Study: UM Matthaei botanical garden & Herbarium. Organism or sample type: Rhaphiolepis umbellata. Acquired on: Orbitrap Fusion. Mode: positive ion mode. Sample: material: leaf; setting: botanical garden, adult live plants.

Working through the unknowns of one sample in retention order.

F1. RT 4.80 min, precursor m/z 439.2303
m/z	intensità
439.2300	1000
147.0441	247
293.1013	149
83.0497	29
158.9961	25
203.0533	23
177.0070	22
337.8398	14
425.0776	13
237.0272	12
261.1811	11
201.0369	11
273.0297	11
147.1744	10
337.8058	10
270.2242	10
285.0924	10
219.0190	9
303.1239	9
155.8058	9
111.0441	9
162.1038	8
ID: Best ion formula, uncertain: C21H36NaO8+. This scan alone may not settle the call. Estimated probability 0.84.
Annotated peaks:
83.0497 C5H7O+
147.0441 C9H7O2+
201.0369 C6H10NaO6+
203.0533 C6H12NaO6+
293.1013 C13H18NaO6+ loss of C8H18O2
439.2300 precursor

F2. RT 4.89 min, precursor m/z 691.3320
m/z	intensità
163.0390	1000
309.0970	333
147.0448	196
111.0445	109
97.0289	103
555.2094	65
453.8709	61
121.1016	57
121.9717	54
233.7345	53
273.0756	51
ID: Best ion formula, uncertain: C33H55O13S+. This scan alone may not settle the call. Estimated probability 0.58.
Annotated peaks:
97.0289 C5H5O2+
111.0445 C6H7O2+
121.1016 C9H13+
147.0448 C9H7O2+
163.0390 C9H7O3+
273.0756 C15H13O5+
309.0970 C15H17O7+
555.2094 C23H39O13S+ loss of C10H16

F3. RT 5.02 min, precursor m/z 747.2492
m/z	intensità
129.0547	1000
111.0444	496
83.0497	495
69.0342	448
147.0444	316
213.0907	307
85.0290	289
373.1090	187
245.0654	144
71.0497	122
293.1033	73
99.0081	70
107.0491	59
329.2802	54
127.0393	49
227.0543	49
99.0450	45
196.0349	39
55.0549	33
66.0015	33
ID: Ranked ion formulas (unconfirmed): C36H43O17+ (score 0.85, explains 90%). If right, neutral C36H42O17, [M+H]+. If C36H43O17+: assigned ions: 373.1090 C23H17O5+, 293.1033 C15H17O6+, 245.0654 C10H13O7+, 213.0907 C14H13O2+, 147.0444 C9H7O2+, 129.0547 C6H9O3+, 127.0393 C6H7O3+, 111.0444 C6H7O2+, 107.0491 C7H7O+, 99.0450 C5H7O2+, 99.0081 C4H3O3+, 85.0290 C4H5O2+, 83.0497 C5H7O+, 71.0497 C4H7O+, 69.0342 C4H5O+.

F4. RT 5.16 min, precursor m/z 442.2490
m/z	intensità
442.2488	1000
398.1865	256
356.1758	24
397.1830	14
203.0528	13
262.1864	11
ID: Best ion formula, uncertain: C21H38NaO8+. The selected precursor is its M+1 isotope peak.

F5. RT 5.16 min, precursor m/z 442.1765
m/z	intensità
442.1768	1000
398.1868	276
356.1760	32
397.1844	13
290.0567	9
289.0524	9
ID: Ion formula C19H30NaO10+; adduct and structure open. The selected precursor is its M+1 isotope peak.

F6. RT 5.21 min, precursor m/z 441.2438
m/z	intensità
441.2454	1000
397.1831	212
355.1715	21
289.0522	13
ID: Likely formula C21H38O8 ([M+Na]+, ion C21H38NaO8+). Estimated probability 0.87.
Annotated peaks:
397.1831 C18H30NaO8+ loss of C3H8
441.2454 precursor

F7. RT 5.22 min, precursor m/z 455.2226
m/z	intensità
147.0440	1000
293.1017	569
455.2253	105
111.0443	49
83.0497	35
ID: Best ion formula, uncertain: C21H36NaO9+. This scan alone may not settle the call. Estimated probability 0.63.
Annotated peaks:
111.0443 C6H7O2+
147.0440 C9H7O2+
293.1017 C13H18NaO6+ loss of C8H18O3
455.2253 precursor

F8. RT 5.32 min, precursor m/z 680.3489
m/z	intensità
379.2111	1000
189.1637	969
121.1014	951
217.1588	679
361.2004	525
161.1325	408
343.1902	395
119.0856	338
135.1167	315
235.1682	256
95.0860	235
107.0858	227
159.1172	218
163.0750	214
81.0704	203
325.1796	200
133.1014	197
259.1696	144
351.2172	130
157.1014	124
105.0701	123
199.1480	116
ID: Ranked ion formulas (unconfirmed): C31H54NO15+ (score 0.71, explains 96%). If right, neutral C31H50O15, [M+NH4]+. If C31H54NO15+: main product ions: 379.2111 C21H31O6+, 361.2004 C21H29O5+, 351.2172 C20H31O5+, 343.1902 C21H27O4+, 325.1796 C21H25O3+, 259.1696 C17H23O2+, 217.1588 C15H21O+, 199.1480 C15H19+, 189.1637 C14H21+, 163.0750 C10H11O2+, 161.1325 C12H17+, 159.1172 C12H15+, 157.1014 C12H13+, 135.1167 C10H15+, 133.1014 C10H13+, 121.1014 C9H13+, 119.0856 C9H11+, 107.0858 C8H11+, 105.0701 C8H9+, 95.0860 C7H11+, 81.0704 C6H9+.

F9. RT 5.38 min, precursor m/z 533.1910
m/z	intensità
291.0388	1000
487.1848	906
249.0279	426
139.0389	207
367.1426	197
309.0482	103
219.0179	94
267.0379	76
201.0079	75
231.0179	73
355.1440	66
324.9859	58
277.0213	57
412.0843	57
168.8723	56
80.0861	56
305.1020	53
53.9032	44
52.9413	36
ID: Mass differences fit CH2O2 to 487.1848. Ranked ion formulas (unconfirmed): C27H30N2NaO8+ (score 0.10, explains 80%).

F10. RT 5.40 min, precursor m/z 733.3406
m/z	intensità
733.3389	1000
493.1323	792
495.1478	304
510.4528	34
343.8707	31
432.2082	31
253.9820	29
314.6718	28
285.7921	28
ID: Tentatively Strophanthin K, COC1CC(OC2CCC3(C=O)C4CCC5(C)C(C6=CC(=O)OC6)CCC5(O)C4CCC3(O)C2)OC(C)C1OC1OC(CO)C(O)C(O)C1O or a related isomer (C36H54O14, [M+Na]+). Estimated probability 0.52.
Chance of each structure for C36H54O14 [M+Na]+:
Strophanthin K, COC1CC(OC2CCC3(C=O)C4CCC5(C)C(C6=CC(=O)OC6)CCC5(O)C4CCC3(O)C2)OC(C)C1OC1OC(CO)C(O)C(O)C1O: 0.52
not listed: 0.48
Annotated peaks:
493.1323 C21H26NaO12+
495.1478 C21H28NaO12+
733.3389 precursor

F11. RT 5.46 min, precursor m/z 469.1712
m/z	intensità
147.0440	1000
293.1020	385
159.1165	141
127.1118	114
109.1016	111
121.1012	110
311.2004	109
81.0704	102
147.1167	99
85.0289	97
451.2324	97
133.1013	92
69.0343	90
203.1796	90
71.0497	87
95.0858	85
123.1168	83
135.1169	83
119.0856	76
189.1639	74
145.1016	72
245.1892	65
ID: Best ion formula, uncertain: C22H29O11+. This scan alone may not settle the call. Estimated probability 0.80.
Annotated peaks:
69.0343 C4H5O+
71.0497 C4H7O+
81.0704 C6H9+
85.0289 C4H5O2+
95.0858 C7H11+
109.1016 C8H13+
119.0856 C9H11+
121.1012 C9H13+
123.1168 C9H15+
127.1118 C8H15O+
133.1013 C10H13+
135.1169 C10H15+
145.1016 C11H13+
147.0440 C9H7O2+
147.1167 C11H15+
159.1165 C12H15+
189.1639 C14H21+
203.1796 C15H23+
293.1020 C15H17O6+ loss of C7H12O5

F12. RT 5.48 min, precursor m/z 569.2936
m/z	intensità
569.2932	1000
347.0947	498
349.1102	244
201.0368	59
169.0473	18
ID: Best ion formula, uncertain: C27H46NaO11+. Estimated probability 0.53.
Annotated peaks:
201.0368 C6H10NaO6+
347.0947 C12H20NaO10+
349.1102 C12H22NaO10+
569.2932 precursor

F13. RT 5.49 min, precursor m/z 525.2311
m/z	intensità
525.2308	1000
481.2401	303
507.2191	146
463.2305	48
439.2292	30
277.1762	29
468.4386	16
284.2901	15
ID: Likely formula C24H38O11 ([M+Na]+, ion C24H38NaO11+). Estimated probability 0.89.
Annotated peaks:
439.2292 C21H36NaO8+ loss of C3H2O3
463.2305 C23H36NaO8+ loss of CH2O3
481.2401 C23H38NaO9+ loss of CO2
507.2191 C24H36NaO10+ loss of H2O
525.2308 precursor

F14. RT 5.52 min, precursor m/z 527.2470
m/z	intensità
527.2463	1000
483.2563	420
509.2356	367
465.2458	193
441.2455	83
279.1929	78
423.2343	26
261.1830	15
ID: Likely formula C24H40O11 ([M+Na]+, ion C24H40NaO11+). Estimated probability 0.74.
Annotated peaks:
279.1929 C15H28NaO3+
423.2343 C21H36NaO7+ loss of C3H4O4
441.2455 C21H38NaO8+ loss of C3H2O3
465.2458 C23H38NaO8+ loss of CH2O3
483.2563 C23H40NaO9+ loss of CO2
509.2356 C24H38NaO10+ loss of H2O
527.2463 precursor

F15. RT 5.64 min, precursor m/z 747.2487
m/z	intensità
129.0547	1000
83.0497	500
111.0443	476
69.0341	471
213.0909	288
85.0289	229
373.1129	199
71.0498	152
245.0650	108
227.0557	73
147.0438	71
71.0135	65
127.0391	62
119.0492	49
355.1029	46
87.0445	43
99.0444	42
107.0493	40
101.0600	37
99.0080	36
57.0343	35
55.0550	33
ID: Ranked ion formulas (unconfirmed): C36H43O17+ (score 0.79, explains 100%). If right, neutral C36H42O17, [M+H]+. If C36H43O17+: assigned ions: 373.1129 C16H21O10+, 355.1029 C16H19O9+, 245.0650 C10H13O7+, 227.0557 C10H11O6+, 213.0909 C14H13O2+, 147.0438 C9H7O2+, 129.0547 C6H9O3+, 127.0391 C6H7O3+, 119.0492 C8H7O+, 111.0443 C6H7O2+, 99.0444 C5H7O2+, 87.0445 C4H7O2+, 85.0289 C4H5O2+, 83.0497 C5H7O+, 71.0498 C4H7O+, 71.0135 C3H3O2+, 69.0341 C4H5O+.

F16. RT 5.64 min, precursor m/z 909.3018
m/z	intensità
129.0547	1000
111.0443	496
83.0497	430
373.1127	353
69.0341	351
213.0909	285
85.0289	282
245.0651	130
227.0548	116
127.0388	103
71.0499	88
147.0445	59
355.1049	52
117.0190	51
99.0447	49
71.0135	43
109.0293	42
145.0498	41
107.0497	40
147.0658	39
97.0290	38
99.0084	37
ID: Best ion formula, uncertain: C42H53O22+. Estimated probability 0.82.
Annotated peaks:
69.0341 C4H5O+
71.0135 C3H3O2+
71.0499 C4H7O+
83.0497 C5H7O+
85.0289 C4H5O2+
99.0447 C5H7O2+
107.0497 C7H7O+
109.0293 C6H5O2+
111.0443 C6H7O2+
117.0190 C4H5O4+
127.0388 C6H7O3+
129.0547 C6H9O3+
145.0498 C6H9O4+
147.0445 C9H7O2+
213.0909 C14H13O2+
227.0548 C10H11O6+
245.0651 C10H13O7+
355.1049 C16H19O9+
373.1127 C16H21O10+

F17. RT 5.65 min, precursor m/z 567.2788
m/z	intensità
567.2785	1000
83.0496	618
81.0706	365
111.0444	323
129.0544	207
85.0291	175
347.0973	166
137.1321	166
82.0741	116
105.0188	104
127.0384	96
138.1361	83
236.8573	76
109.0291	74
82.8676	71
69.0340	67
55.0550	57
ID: Best ion formula, uncertain: C29H43O11+. Estimated probability 0.79.
Annotated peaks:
55.0550 C4H7+
69.0340 C4H5O+
81.0706 C6H9+
83.0496 C5H7O+
85.0291 C4H5O2+
105.0188 C3H5O4+
109.0291 C6H5O2+
111.0444 C6H7O2+
127.0384 C6H7O3+
129.0544 C6H9O3+
137.1321 C10H17+
347.0973 C14H19O10+
567.2785 precursor

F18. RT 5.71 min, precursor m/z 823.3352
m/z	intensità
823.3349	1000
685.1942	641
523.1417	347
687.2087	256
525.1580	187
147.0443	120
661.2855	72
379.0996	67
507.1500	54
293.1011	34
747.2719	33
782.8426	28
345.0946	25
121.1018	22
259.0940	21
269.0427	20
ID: Likely formula C38H56O18 ([M+Na]+, ion C38H56NaO18+). Estimated probability 0.75.
Annotated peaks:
147.0443 C9H7O2+
379.0996 C16H20NaO9+
523.1417 C22H28NaO13+
525.1580 C22H30NaO13+
661.2855 C32H46NaO13+ loss of C6H10O5
685.1942 C28H38NaO18+ loss of C10H18
687.2087 C28H40NaO18+ loss of C10H16
823.3349 precursor

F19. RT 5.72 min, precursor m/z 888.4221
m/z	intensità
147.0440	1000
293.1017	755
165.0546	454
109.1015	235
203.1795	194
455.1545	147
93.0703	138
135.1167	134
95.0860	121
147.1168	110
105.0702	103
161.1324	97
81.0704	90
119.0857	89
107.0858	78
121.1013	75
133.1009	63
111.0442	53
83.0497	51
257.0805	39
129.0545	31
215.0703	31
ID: Likely formula C42H62O19 ([M+NH4]+, ion C42H66NO19+). Estimated probability 0.86.
Annotated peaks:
81.0704 C6H9+
83.0497 C5H7O+
93.0703 C7H9+
95.0860 C7H11+
105.0702 C8H9+
107.0858 C8H11+
109.1015 C8H13+
111.0442 C6H7O2+
119.0857 C9H11+
121.1013 C9H13+
133.1009 C10H13+
135.1167 C10H15+
147.0440 C9H7O2+
147.1168 C11H15+
161.1324 C12H17+
165.0546 C9H9O3+
203.1795 C15H23+
293.1017 C15H17O6+
455.1545 C21H27O11+

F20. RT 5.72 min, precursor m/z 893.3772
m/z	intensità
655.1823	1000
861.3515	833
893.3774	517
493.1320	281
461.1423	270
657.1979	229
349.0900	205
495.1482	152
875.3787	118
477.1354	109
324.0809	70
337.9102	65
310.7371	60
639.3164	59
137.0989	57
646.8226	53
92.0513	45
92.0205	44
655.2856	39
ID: Likely formula C42H62O19 ([M+Na]+, ion C42H62NaO19+). Another ion of the same compound would help confirm this. Estimated probability 0.81.
Annotated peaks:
349.0900 C15H18NaO8+
461.1423 C21H26NaO10+
493.1320 C21H26NaO12+
495.1482 C21H28NaO12+
861.3515 C41H58NaO18+ loss of CH4O
893.3774 precursor

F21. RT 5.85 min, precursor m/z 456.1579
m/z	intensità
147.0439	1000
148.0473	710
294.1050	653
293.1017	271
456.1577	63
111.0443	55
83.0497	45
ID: Mass differences fit C6H10O5 to 294.1050. Small ions: 111.0443 C6H7O2+.

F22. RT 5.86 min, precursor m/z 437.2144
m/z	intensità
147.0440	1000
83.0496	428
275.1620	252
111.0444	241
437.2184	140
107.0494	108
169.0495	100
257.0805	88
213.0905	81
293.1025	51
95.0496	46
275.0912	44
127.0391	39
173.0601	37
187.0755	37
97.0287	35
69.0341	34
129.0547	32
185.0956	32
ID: Mass differences fit C6H10O5 to 275.1620. Small ions: 111.0444 C6H7O2+, 107.0494 C7H7O+, 83.0496 C5H7O+.
